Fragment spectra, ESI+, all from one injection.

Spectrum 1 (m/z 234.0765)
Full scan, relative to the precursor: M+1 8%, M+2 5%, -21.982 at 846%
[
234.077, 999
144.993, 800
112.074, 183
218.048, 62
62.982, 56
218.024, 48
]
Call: Best ion formula, uncertain: C7H17NNaO4S+. A better scan would help confirm this. RT 8.0 min.
Assigned peaks: m/z 112.074 C4H11NNaO+; m/z 144.993 C3H6NaO3S+ (C4H11NO lost); m/z 234.077 C7H17NNaO4S+ precursor
Chance of each structure for C7H17NO4S [M+Na]+: C[N+](C)(CCO)CCCS(=O)(=O)[O-]: 10%; not listed: 90%

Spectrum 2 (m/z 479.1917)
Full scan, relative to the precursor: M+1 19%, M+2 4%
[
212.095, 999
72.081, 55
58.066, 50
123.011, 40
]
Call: Small ions: 72.081 C4H10N+, 58.066 C3H8N+. RT 5.8 min.

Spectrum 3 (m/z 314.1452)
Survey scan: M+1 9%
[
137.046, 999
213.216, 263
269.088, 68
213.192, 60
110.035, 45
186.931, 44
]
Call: Tentative formulas, best first: C12H20N5O5+, score 0.51. The first would be C12H19N5O5 as [M+H]+. If C12H20N5O5+: peaks explained: 269.088 C10H13N4O5+, 110.035 C4H4N3O+. RT 7.7 min.

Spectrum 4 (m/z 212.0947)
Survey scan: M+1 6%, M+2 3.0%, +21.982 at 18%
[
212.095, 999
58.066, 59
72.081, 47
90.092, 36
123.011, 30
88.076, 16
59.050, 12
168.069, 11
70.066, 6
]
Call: The ion is C7H18NO4S+. Class: Organic sulfonic acids and derivatives. RT 6.7 min.
Assigned peaks: m/z 58.066 C3H8N+; m/z 59.050 C3H7O+; m/z 70.066 C4H8N+; m/z 72.081 C4H10N+; m/z 88.076 C4H10NO+; m/z 90.092 C4H12NO+; m/z 123.011 C3H7O3S+ (C4H11NO lost); m/z 168.069 C5H14NO3S+ (C2H4O lost); m/z 212.095 C7H18NO4S+ precursor
Chance of each structure for C7H17NO4S [M+H]+: C[N+](C)(CCO)CCCS(=O)(=O)[O-]: 30%; not listed: 70%

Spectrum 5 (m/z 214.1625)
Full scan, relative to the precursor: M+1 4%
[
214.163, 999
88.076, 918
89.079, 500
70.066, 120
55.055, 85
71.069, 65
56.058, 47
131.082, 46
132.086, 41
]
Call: C11H21N2O2+; most likely C11H20N2O2 as [M+H]+. No structure assigned. Class: Oxazinanes. The selected precursor is its M+1 isotope peak. RT 3.0 min.

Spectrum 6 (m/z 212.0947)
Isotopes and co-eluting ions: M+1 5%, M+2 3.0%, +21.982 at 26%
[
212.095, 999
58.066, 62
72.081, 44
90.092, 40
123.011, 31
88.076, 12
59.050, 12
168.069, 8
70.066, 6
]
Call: The ion is C7H18NO4S+. Class: Organic sulfonic acids and derivatives. RT 4.2 min.
Assigned peaks: m/z 58.066 C3H8N+; m/z 59.050 C3H7O+; m/z 70.066 C4H8N+; m/z 72.081 C4H10N+; m/z 88.076 C4H10NO+; m/z 90.092 C4H12NO+; m/z 123.011 C3H7O3S+ (C4H11NO lost); m/z 168.069 C5H14NO3S+ (C2H4O lost); m/z 212.095 C7H18NO4S+ precursor
Chance of each structure for C7H17NO4S [M+H]+: C[N+](C)(CCO)CCCS(=O)(=O)[O-]: 30%; not listed: 70%

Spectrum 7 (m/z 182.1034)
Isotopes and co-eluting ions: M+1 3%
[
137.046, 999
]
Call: C7H12N5O+; most likely C7H11N5O as [M+H]+. No structure assigned. RT 7.0 min.
Assigned peaks: m/z 137.046 C5H5N4O+ (C2H7N lost)
Chance of each structure for C7H11N5O [M+H]+: NCC1=CNC2N=C(N)NC(=O)C12: 12%; not listed: 88%

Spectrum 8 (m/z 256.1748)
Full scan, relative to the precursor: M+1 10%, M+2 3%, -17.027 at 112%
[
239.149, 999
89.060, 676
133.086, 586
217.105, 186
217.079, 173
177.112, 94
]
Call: [M+NH4]+ of C10H22O6, probably pentaethylene glycol, OCCOCCOCCOCCOCCO. Class: Organooxygen compounds. RT 3.3 min.
Assigned peaks: m/z 89.060 C4H9O2+ (piece *CCOCCO); m/z 133.086 C6H13O3+ (piece *CCOCCOCCO); m/z 177.112 C8H17O4+ (piece *CCOCCOCCOCCO); m/z 239.149 C10H23O6+ (NH3 lost)
Chance of each structure for C10H22O6 [M+NH4]+: pentaethylene glycol, OCCOCCOCCOCCOCCO: 90%; not listed: 10%

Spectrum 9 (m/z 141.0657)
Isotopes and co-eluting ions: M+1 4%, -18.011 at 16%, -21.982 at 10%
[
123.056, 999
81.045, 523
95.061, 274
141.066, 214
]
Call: [M+H]+ of C6H8N2O2; best candidate, uncertain: imidazole propionate, O=C(O)CCc1c[nH]cn1. Class: Azoles. RT 7.7 min.
Assigned peaks: m/z 81.045 C4H5N2+ (C2H4O2 lost); m/z 95.061 C5H7N2+ (CH2O2 lost); m/z 123.056 C6H7N2O+ (H2O lost); m/z 141.066 C6H9N2O2+ precursor
Chance of each structure for C6H8N2O2 [M+H]+: imidazole propionate, O=C(O)CCc1c[nH]cn1: 53%; 2-(1,2-dihydropyrazin-2-yl)acetic acid, O=C(O)CC1C=NC=CN1: 5%; not listed: 42%

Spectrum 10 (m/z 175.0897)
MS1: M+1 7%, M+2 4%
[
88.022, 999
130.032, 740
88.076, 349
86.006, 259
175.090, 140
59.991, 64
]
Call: [M+H]+ of C7H14N2OS; best candidate, uncertain: N,N-dimethylmorpholine-4-carbothioamide, CN(C)C(=S)N1CCOCC1. RT 3.1 min.
Assigned peaks: m/z 59.991 CH2NS+; m/z 86.006 C3H4NS+ (C4H11NO lost); m/z 88.022 C3H6NS+ (C4H9NO lost); m/z 88.076 C4H10NO+ (C3H5NS lost); m/z 130.032 C5H8NOS+ (C2H7N lost); m/z 175.090 C7H15N2OS+ precursor
Chance of each structure for C7H14N2OS [M+H]+: N,N-dimethylmorpholine-4-carbothioamide, CN(C)C(=S)N1CCOCC1: 56%; not listed: 44%

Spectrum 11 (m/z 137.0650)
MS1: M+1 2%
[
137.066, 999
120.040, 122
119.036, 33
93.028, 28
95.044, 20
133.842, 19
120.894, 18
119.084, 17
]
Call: Mass differences fit NH3 to 120.040. RT 6.2 min.

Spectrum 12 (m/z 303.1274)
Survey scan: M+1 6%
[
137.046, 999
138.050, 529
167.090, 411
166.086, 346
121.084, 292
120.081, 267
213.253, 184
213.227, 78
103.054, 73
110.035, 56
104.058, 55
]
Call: Small ions: 137.046 C5H5N4O+, 120.081 C8H10N+, 110.035 C4H4N3O+, 103.054 C8H7+. Commonly read as 120.081 (phenylalanine immonium), though other structures fit. RT 6.8 min.

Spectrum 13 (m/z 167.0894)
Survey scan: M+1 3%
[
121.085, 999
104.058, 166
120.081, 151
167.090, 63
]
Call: Mass differences fit CH2O2 to 121.085. RT 6.6 min.

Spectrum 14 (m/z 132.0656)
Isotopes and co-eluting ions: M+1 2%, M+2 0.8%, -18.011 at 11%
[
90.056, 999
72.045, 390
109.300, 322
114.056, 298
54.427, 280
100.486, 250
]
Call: C5H10NO3+; most likely C5H9NO3 as [M+H]+. No structure assigned. Class: Carboxylic acids and derivatives. RT 6.5 min.
Assigned peaks: m/z 72.045 C3H6NO+ (C2H4O2 lost); m/z 90.056 C3H8NO2+ (C2H2O lost); m/z 114.056 C5H8NO2+ (H2O lost)
Chance of each structure for C5H9NO3 [M+H]+: N-Acetyl-beta-alanine, CC(=O)NCCC(=O)O: 43%; N-acetylalanine, CC(=O)NC(C)C(=O)O: 14%; not listed: 43%

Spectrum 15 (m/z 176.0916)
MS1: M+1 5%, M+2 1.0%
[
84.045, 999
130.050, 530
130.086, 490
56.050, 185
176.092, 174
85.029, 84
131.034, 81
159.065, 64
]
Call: [M+H]+ of C7H13NO4, probably Poly(gamma-ethyl L-glutamate), CCOC(=O)CCC(N)C(=O)O. Class: Carboxylic acids and derivatives. RT 6.3 min.
Assigned peaks: m/z 56.050 C3H6N+; m/z 84.045 C4H6NO+ (C3H8O3 lost); m/z 85.029 C4H5O2+ (C3H9NO2 lost); m/z 130.050 C5H8NO3+ (C2H6O lost); m/z 130.086 C6H12NO2+ (CH2O2 lost); m/z 131.034 C5H7O4+ (C2H7N lost); m/z 159.065 C7H11O4+ (NH3 lost); m/z 176.092 C7H14NO4+ precursor
Chance of each structure for C7H13NO4 [M+H]+: Poly(gamma-ethyl L-glutamate), CCOC(=O)CCC(N)C(=O)O: 77%; not listed: 23%

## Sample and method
Organism: Mus musculus
Acquired on: Thermo Q Exactive HF hybrid Orbitrap
Extract: 80% methanol
Material: Retina
Strain: C57BL/6J
Time: postnatal day 10
Method: HILIC; SeQuant ZIC-pHILIC (150 x 2.1mm, 5um)
Treatment: streptozotocin 50 mg/kg/day i.p. P1-P9
Health: hyperglycemia-associated retinopathy (phase I ROP model)
Study: Postnatal hyperglycemia alters amino acid profile in retinas
